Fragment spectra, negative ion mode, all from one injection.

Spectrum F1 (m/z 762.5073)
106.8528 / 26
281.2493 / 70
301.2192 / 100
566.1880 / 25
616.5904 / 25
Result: Composition C43H73NO8P-; not identified further. A better scan would help confirm this. tR 10.9 min. Energy setting: 30.

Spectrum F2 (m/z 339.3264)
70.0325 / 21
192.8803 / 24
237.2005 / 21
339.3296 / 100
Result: Tentative composition C22H43O2-. A better scan would help confirm this. The spectrum may be mixed. tR 10.9 min. Energy setting: 30.

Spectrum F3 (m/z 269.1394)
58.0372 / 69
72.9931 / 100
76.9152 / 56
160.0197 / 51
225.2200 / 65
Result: Tentative composition C14H21O5-. A better scan would help confirm this. The spectrum may be mixed. tR 10.8 min. Energy setting: 30.

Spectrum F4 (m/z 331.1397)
53.9158 / 9
59.0139 / 100 "C2H3O2-"
86.9128 / 11
99.9907 / 9
194.9185 / 8
327.3864 / 9
Result: Composition C15H23O8-; not identified further. A better scan would help confirm this. tR 10.9 min. Energy setting: 30.

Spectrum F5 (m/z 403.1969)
59.0138 / 100 "C2H3O2-"
59.9982 / 18
71.0034 / 19
97.0655 / 25 "C6H9O-"
99.0444 / 19 "C5H7O2-"
150.0212 / 20
336.8740 / 21
346.9313 / 18
382.0572 / 20
Result: Composition C19H31O9-; not identified further. A better scan would help confirm this. The spectrum may be mixed. tR 10.8 min. Energy setting: 30.

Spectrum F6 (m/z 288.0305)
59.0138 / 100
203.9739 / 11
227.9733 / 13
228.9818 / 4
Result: Ranked ion formulas (unconfirmed): C11H12Cl2N3O2- (score 0.64, explains 76%). Top candidate: [M-H]- of C11H13Cl2N3O2. If C11H12Cl2N3O2-: peaks explained: 227.9733 C8H4Cl2N3O-, 203.9739 C6H4Cl2N3O-, 59.0138 C2H3O2-. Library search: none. The spectrum may be mixed. tR 10.9 min. Energy setting: 30.

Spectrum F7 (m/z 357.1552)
59.0139 / 100 "C2H3O2-"
87.0086 / 62 "C3H3O3-"
143.0715 / 59 "C7H11O3-"
272.1221 / 34
Result: Composition C17H25O8-; not identified further. A better scan would help confirm this. The spectrum may be mixed. tR 10.8 min. Energy setting: 30.

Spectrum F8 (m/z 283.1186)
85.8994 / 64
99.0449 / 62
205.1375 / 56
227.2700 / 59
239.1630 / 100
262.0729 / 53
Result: Composition C14H19O6-; not identified further. A better scan would help confirm this. The spectrum may be mixed. tR 10.9 min. Energy setting: 30.

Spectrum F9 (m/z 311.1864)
59.0141 / 55 "C2H3O2-"
70.9468 / 47
79.0092 / 44
223.2072 / 100 "C15H27O- (C2O4 lost)"
267.1988 / 59
Result: Tentative composition C17H27O5-. The spectrum may be mixed. tR 10.9 min. Energy setting: 30.
Structure candidates for C17H28O5 [M-H]-, most likely first: COC(C)(C)CCCC(C)CC=C(C(=O)O)C(C)=CC(=O)O: 0.18; something else: 0.82

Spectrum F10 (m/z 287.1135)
59.0139 / 100 "C2H3O2-"
87.0088 / 11 "C3H3O3-"
149.8643 / 7
203.9729 / 9
227.9731 / 15
287.1141 / 13 "precursor"
Result: Tentative composition C13H19O7-. The spectrum may be mixed. tR 10.8 min. Energy setting: 30.

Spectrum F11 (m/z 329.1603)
59.0137 / 100 "C2H3O2-"
83.0663 / 18
87.0087 / 28 "C3H3O3-"
143.0726 / 22
329.1637 / 42 "precursor"
Result: Composition C16H25O7-; not identified further. A better scan would help confirm this. The spectrum may be mixed. tR 10.9 min. Energy setting: 30.

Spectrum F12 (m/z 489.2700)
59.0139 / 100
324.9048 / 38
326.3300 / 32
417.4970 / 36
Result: Tentative composition C24H41O10-. A better scan would help confirm this. The spectrum may be mixed. tR 10.9 min. Energy setting: 30.

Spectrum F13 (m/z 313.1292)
59.0139 / 100 "C2H3O2-"
91.0221 / 26
134.1429 / 27
255.1972 / 27
Result: Tentative composition C15H21O7-. A better scan would help confirm this. The spectrum may be mixed. tR 10.8 min. Energy setting: 30.

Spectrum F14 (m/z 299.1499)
57.0844 / 25
59.0140 / 100 "C2H3O2-"
87.0087 / 37 "C3H3O3-"
113.0609 / 40 "C6H9O2- (C9H14O4 lost)"
269.8047 / 30
281.2121 / 42
299.1507 / 56 "precursor"
Result: Composition C15H23O6-; not identified further. A better scan would help confirm this. The spectrum may be mixed. tR 10.8 min. Energy setting: 30.

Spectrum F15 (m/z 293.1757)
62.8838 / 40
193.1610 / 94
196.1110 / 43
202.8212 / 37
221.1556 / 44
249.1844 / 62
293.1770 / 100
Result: Tentative composition C17H25O4-. tR 10.9 min. Energy setting: 30.

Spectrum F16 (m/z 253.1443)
166.9357 / 15
209.1549 / 100 "C13H21O2- (CO2 lost)"
213.2448 / 17
Result: C14H21O4-; most likely C14H22O4 as [M-H]-. No structure assigned. The spectrum may be mixed. tR 10.9 min. Energy setting: 30.
Structure candidates for C14H22O4 [M-H]-, most likely first: C=C1C(=O)OC(CCCCCCCC)C1C(=O)O: 0.26; 4-methyl-2-octyl-5-oxo-2H-furan-3-carboxylic acid, CCCCCCCCC1OC(=O)C(C)=C1C(=O)O: 0.03; something else: 0.71

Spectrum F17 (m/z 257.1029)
57.0346 / 37 "C3H5O-"
59.0138 / 37 "C2H3O2- (C10H14O4 lost)"
87.0086 / 37 "C3H3O3- (C9H14O3 lost)"
112.0146 / 38
153.0926 / 66 "C9H13O2- (C3H4O4 lost)"
211.8609 / 32
229.9304 / 32
239.0924 / 43 "C12H15O5- (H2O lost)"
257.1044 / 100 "precursor"
Result: Tentative composition C12H17O6-. The spectrum may be mixed. tR 10.8 min. Energy setting: 30.

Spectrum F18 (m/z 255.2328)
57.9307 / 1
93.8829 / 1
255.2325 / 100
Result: Tentative composition C16H31O2-. A better scan would help confirm this. tR 10.8 min. Energy setting: 30.

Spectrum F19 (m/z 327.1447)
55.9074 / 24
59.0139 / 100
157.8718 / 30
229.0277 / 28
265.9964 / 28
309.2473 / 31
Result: Composition C16H23O7-; not identified further. A better scan would help confirm this. The spectrum may be mixed. tR 10.8 min. Energy setting: 30.

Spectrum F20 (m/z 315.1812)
59.0139 / 100 "C2H3O2-"
87.0086 / 25 "C3H3O3-"
171.8276 / 16
315.1826 / 22 "precursor"
Result: Tentative composition C16H27O6-. The spectrum may be mixed. tR 10.8 min. Energy setting: 30.

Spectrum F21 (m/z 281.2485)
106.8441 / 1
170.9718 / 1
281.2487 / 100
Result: Tentative composition C18H33O2-. A better scan would help confirm this. tR 10.8 min. Energy setting: 30.

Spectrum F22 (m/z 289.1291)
57.0347 / 10 "C3H5O-"
59.0138 / 100 "C2H3O2-"
97.0078 / 7
97.0651 / 8 "C6H9O- (C7H12O6 lost)"
216.8988 / 7
289.1290 / 10 "precursor"
Result: Tentative composition C13H21O7-. The spectrum may be mixed. tR 10.8 min. Energy setting: 30.

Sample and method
Source: Caenorhabditis elegans
Acquired on: Thermo Orbitrap ID-X Tribrid
Run details: material: whole worms (day 1 adults); medium: NGM plates with OP50, 51 mM NaCl; method: negative mode lipidomics, C18; genotype: wild type; time: day 1 adult; sample source: C.Elegans tissue
Data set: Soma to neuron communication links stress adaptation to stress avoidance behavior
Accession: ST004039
